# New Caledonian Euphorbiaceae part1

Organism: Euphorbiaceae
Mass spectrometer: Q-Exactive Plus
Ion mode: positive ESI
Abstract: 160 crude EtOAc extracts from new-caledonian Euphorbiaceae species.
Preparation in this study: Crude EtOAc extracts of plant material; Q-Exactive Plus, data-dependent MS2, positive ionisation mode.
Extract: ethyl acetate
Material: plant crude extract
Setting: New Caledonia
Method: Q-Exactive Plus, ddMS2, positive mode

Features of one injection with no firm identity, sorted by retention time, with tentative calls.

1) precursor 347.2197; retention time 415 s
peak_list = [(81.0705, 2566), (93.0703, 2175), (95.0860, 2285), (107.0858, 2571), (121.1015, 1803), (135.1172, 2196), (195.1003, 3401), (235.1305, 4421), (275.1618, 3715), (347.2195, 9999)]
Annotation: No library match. Formula: undetermined. Small ions: 107.0858 C8H11+, 95.0860 C7H11+, 93.0703 C7H9+, 81.0705 C6H9+.

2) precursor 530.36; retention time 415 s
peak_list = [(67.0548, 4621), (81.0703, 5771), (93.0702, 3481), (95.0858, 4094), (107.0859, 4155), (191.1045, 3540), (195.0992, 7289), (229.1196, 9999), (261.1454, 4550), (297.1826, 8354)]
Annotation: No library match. Formula: undetermined. Small ions: 107.0859 C8H11+, 95.0858 C7H11+, 93.0702 C7H9+, 81.0703 C6H9+, 67.0548 C5H7+.

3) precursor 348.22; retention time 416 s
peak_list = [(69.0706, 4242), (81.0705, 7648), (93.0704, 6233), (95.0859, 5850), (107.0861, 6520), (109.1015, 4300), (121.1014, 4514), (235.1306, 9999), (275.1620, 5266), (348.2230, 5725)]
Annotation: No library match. Formula: undetermined. Small ions: 109.1015 C8H13+, 107.0861 C8H11+, 95.0859 C7H11+, 93.0704 C7H9+, 81.0705 C6H9+, 69.0706 C5H9+.
